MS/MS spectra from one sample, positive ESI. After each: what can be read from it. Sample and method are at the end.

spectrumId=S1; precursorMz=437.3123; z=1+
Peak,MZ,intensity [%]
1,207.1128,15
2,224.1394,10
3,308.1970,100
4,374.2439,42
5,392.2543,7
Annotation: Ranked ion formulas (unconfirmed): C23H41N4O4+, score 0.43. It comes off at 919 s.

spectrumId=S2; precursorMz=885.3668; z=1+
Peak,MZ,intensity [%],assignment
1,83.0488,5,C5H7O+
2,91.0538,27,C7H7+
3,119.0851,100,C9H11+
4,337.0234,6,C11H15O8P2+
5,377.0547,23,C14H19O8P2+
6,417.0858,4,C17H23O8P2+
7,455.1033,6,C27H20O5P+
8,493.1176,8,C30H22O5P+
9,495.1348,7,C30H24O5P+
10,531.1378,5,
11,571.1650,26,C36H28O5P+
12,611.1976,13,C39H32O5P+
13,649.2102,14,
14,689.2433,20,C45H38O5P+ loss of C8H21O3P
15,729.2708,8,C41H47O8P2+ loss of C12H12
Annotation: [M+H]+ of C53H58O8P2; best candidate, uncertain: CC(C)(c1ccccc1)c1ccc(OP2(=O)OCC3(CO2)COP(=O)(Oc2ccc(C(C)(C)c4ccccc4)cc2C(C)(C)c2ccccc2)OC3)c(C(C)(C)c2ccccc2)c1. Confidence 0.58. It comes off at 921 s.
Ranked candidates for C53H58O8P2 [M+H]+: CC(C)(c1ccccc1)c1ccc(OP2(=O)OCC3(CO2)COP(=O)(Oc2ccc(C(C)(C)c4ccccc4)cc2C(C)(C)c2ccccc2)OC3)c(C(C)(C)c2ccccc2)c1: 58% | other: 42%

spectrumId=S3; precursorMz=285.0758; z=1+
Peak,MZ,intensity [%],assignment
1,85.0641,2,
2,176.0159,2,
3,242.0573,17,C14H10O4+•
4,267.0655,3,
5,270.0520,19,C15H10O5+•
6,285.0757,100,precursor
Annotation: Tentatively Acacetin, COc1ccc(-c2cc(=O)c3c(O)cc(O)cc3o2)cc1 or a related isomer (C16H12O5, [M+H]+). Confidence 0.53. It comes off at 921 s.
Ranked candidates for C16H12O5 [M+H]+: Acacetin, COc1ccc(-c2cc(=O)c3c(O)cc(O)cc3o2)cc1: 21% | Genkwanin, COc1cc(O)c2c(=O)cc(-c3ccc(O)cc3)oc2c1: 8% | other: 71%

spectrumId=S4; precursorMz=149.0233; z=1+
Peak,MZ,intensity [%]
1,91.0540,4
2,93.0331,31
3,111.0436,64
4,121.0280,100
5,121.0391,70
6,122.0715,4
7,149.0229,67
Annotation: The ion is C8H5O3+. This scan alone may not settle the call. It comes off at 921 s.

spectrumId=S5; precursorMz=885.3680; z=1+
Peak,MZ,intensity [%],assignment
1,83.0487,5,C5H7O+
2,91.0538,22,C7H7+
3,119.0851,100,C9H11+
4,239.0461,4,C11H12O4P+
5,315.1142,4,C18H20O3P+
6,337.0244,5,C18H10O5P+
7,377.0552,24,C21H14O5P+
8,453.0870,5,C27H18O5P+
9,455.1024,5,C27H20O5P+
10,493.1177,6,C30H22O5P+
11,495.1348,6,C30H24O5P+
12,531.1344,6,C33H24O5P+
13,571.1651,27,C36H28O5P+
14,611.1964,11,C39H32O5P+
15,649.2114,14,C42H34O5P+
16,689.2432,22,C45H38O5P+ loss of C8H21O3P
17,729.2741,7,
Annotation: [M+H]+ of C53H58O8P2; best candidate, uncertain: CC(C)(c1ccccc1)c1ccc(OP2(=O)OCC3(CO2)COP(=O)(Oc2ccc(C(C)(C)c4ccccc4)cc2C(C)(C)c2ccccc2)OC3)c(C(C)(C)c2ccccc2)c1. Confidence 0.58. It comes off at 924 s.
Ranked candidates for C53H58O8P2 [M+H]+: CC(C)(c1ccccc1)c1ccc(OP2(=O)OCC3(CO2)COP(=O)(Oc2ccc(C(C)(C)c4ccccc4)cc2C(C)(C)c2ccccc2)OC3)c(C(C)(C)c2ccccc2)c1: 58% | other: 42%

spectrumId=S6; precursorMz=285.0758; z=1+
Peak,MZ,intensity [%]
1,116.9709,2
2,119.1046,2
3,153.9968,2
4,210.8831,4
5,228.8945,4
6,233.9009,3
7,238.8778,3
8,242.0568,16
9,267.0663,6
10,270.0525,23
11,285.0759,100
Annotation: The ion is C16H13O5+. This scan alone may not settle the call. It comes off at 924 s.

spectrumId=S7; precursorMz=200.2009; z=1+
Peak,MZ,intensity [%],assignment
1,83.0854,8,C6H11+ loss of C6H15NO
2,88.0753,83,C4H10NO+ loss of C8H16
3,97.1010,6,C7H13+ loss of C5H13NO
4,102.0909,44,C5H12NO+ loss of C7H14
5,116.1066,12,C6H14NO+ loss of C6H12
6,130.1224,4,C7H16NO+ loss of C5H10
7,200.2006,100,precursor
Annotation: [M+H]+ of C12H25NO; probably Dodecanamide, CCCCCCCCCCCC(N)=O or a near isomer. Class: Fatty Acyls. Confidence 0.82. It comes off at 925 s.
Ranked candidates for C12H25NO [M+H]+: Dodecanamide, CCCCCCCCCCCC(N)=O: 82% | other: 18%

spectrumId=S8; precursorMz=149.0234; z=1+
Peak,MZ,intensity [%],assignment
1,91.0540,5,
2,93.0331,23,C6H5O+ loss of C2O2
3,93.0695,4,
4,111.0437,60,
5,121.0280,100,C7H5O2+ loss of CO
6,121.0392,60,
7,122.0720,5,
8,149.0229,68,precursor
Annotation: The ion is C8H5O3+. This scan alone may not settle the call. Confidence 0.98. It comes off at 925 s.

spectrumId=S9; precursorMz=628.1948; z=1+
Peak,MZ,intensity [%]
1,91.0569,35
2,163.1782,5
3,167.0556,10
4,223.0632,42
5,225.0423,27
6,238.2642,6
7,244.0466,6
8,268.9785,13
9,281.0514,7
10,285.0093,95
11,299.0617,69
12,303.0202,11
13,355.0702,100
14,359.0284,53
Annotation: Likely siloxane background ion. Confidence 0.95. It comes off at 927 s.

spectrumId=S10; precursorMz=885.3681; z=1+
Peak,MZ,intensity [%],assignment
1,83.0488,5,C5H7O+
2,91.0539,23,C7H7+
3,119.0852,100,C9H11+
4,337.0243,5,C18H10O5P+
5,377.0554,24,C21H14O5P+
6,453.0877,6,C27H18O5P+
7,455.1020,4,C27H20O5P+
8,493.1188,6,C30H22O5P+
9,495.1344,6,C30H24O5P+
10,531.1345,5,C33H24O5P+
11,571.1655,26,C36H28O5P+
12,611.1969,12,C39H32O5P+
13,649.2127,14,C42H34O5P+
14,689.2440,21,C45H38O5P+ loss of C8H21O3P
15,729.2764,6,
Annotation: [M+H]+ of C53H58O8P2; best candidate, uncertain: CC(C)(c1ccccc1)c1ccc(OP2(=O)OCC3(CO2)COP(=O)(Oc2ccc(C(C)(C)c4ccccc4)cc2C(C)(C)c2ccccc2)OC3)c(C(C)(C)c2ccccc2)c1. Confidence 0.58. It comes off at 928 s.
Ranked candidates for C53H58O8P2 [M+H]+: CC(C)(c1ccccc1)c1ccc(OP2(=O)OCC3(CO2)COP(=O)(Oc2ccc(C(C)(C)c4ccccc4)cc2C(C)(C)c2ccccc2)OC3)c(C(C)(C)c2ccccc2)c1: 58% | other: 42%

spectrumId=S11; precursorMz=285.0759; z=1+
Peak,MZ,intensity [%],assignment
1,106.1426,2,
2,151.0833,2,
3,210.8836,3,
4,228.8926,2,
5,238.8798,3,
6,242.0567,15,C14H10O4+•
7,267.0629,4,
8,270.0522,24,C15H10O5+•
9,285.0756,100,precursor
Annotation: Ion C16H13O5+, likely [M+H]+ of C16H12O5; structure open. This scan alone may not settle the call. Confidence 0.82. It comes off at 928 s.
Ranked candidates for C16H12O5 [M+H]+: Viocristin, COc1cc(O)cc2cc3c(c(O)c12)C(=O)C=C(C)C3=O: 7% | 2-(3,4-dihydroxyphenyl)-3-methoxychromen-7-one, COc1cc2ccc(=O)cc-2oc1-c1ccc(O)c(O)c1: 3% | 5,10-dihydroxy-2-methoxy-6-methylanthracene-1,4-dione, COC1=CC(=O)c2c(cc3ccc(C)c(O)c3c2O)C1=O: 3% | other: 87%

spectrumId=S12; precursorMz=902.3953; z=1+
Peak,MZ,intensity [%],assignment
1,91.0538,14,C7H7+
2,119.0851,100,C9H11+
3,191.2009,5,
4,337.0249,10,C18H10O5P+
5,358.3276,4,
6,377.0549,30,
7,455.1014,5,C20H25O8P2+
8,495.1316,10,C23H29O8P2+
9,531.1332,8,C33H24O5P+
10,546.8816,6,
11,571.1630,34,C29H33O8P2+
12,611.1956,20,
13,649.2101,31,
14,656.6560,5,
15,689.2416,47,C38H43O8P2+
16,729.2741,18,C44H45NO5P2+•
17,767.2957,5,
18,807.3238,20,
Annotation: Best ion formula, uncertain: C53H62NO8P2+. Another ion of the same compound would help confirm this. Confidence 0.72. It comes off at 930 s.

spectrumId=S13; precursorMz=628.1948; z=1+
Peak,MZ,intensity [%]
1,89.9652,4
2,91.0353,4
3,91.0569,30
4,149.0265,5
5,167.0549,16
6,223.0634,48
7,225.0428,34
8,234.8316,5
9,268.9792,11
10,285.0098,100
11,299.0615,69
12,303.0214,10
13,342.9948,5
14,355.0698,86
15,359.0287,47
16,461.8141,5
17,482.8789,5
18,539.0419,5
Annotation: Likely siloxane background ion. Confidence 0.95. It comes off at 930 s.

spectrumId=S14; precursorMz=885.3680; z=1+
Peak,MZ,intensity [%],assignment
1,83.0487,4,C5H7O+
2,91.0537,21,C7H7+
3,119.0850,100,C9H11+
4,337.0237,5,
5,377.0551,25,C21H14O5P+
6,453.0865,5,C27H18O5P+
7,455.1023,5,C27H20O5P+
8,493.1190,6,C30H22O5P+
9,495.1339,6,C30H24O5P+
10,531.1347,5,C33H24O5P+
11,571.1652,24,C36H28O5P+
12,611.1963,11,C39H32O5P+
13,649.2130,14,C42H34O5P+
14,689.2436,21,C45H38O5P+ loss of C8H21O3P
15,729.2755,6,
Annotation: [M+H]+ of C53H58O8P2; best candidate, uncertain: CC(C)(c1ccccc1)c1ccc(OP2(=O)OCC3(CO2)COP(=O)(Oc2ccc(C(C)(C)c4ccccc4)cc2C(C)(C)c2ccccc2)OC3)c(C(C)(C)c2ccccc2)c1. Confidence 0.58. It comes off at 931 s.
Ranked candidates for C53H58O8P2 [M+H]+: CC(C)(c1ccccc1)c1ccc(OP2(=O)OCC3(CO2)COP(=O)(Oc2ccc(C(C)(C)c4ccccc4)cc2C(C)(C)c2ccccc2)OC3)c(C(C)(C)c2ccccc2)c1: 58% | other: 42%

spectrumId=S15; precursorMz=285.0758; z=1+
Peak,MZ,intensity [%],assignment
1,233.8988,3,
2,242.0572,14,C14H10O4+•
3,267.0645,4,C16H11O4+ loss of H2O
4,270.0514,23,C15H10O5+•
5,285.0754,100,precursor
Annotation: Tentatively Acacetin, COc1ccc(-c2cc(=O)c3c(O)cc(O)cc3o2)cc1 or a related isomer (C16H12O5, [M+H]+). Confidence 0.54. It comes off at 932 s.
Ranked candidates for C16H12O5 [M+H]+: Acacetin, COc1ccc(-c2cc(=O)c3c(O)cc(O)cc3o2)cc1: 21% | Genkwanin, COc1cc(O)c2c(=O)cc(-c3ccc(O)cc3)oc2c1: 8% | other: 71%

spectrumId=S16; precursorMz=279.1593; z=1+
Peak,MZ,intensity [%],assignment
1,95.0854,5,C7H11+ loss of C9H12O4
2,109.1010,5,C8H13+ loss of C8H10O4
3,126.8318,4,
4,149.0230,100,C8H5O3+ loss of C8H18O
Annotation: Tentatively Dibutyl phthalate, CCCCOC(=O)c1ccccc1C(=O)OCCCC or a related isomer (C16H22O4, [M+H]+). Class: Benzene and substituted derivatives. Confidence 0.52. It comes off at 933 s.
Ranked candidates for C16H22O4 [M+H]+: Dibutyl phthalate, CCCCOC(=O)c1ccccc1C(=O)OCCCC: 52% | Diisobutyl phthalate, CC(C)COC(=O)c1ccccc1C(=O)OCC(C)C: 7% | MEHP, CCCCC(CC)COC(=O)c1ccccc1C(=O)O: 5% | other: 36%

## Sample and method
Acquired on: Orbitrap Fusion
Run type: pooled QC
Method: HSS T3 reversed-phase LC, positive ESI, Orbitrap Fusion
Dataset: Sorghum Root Metabolomics
Keywords: Sorghum, root, plant
MassIVE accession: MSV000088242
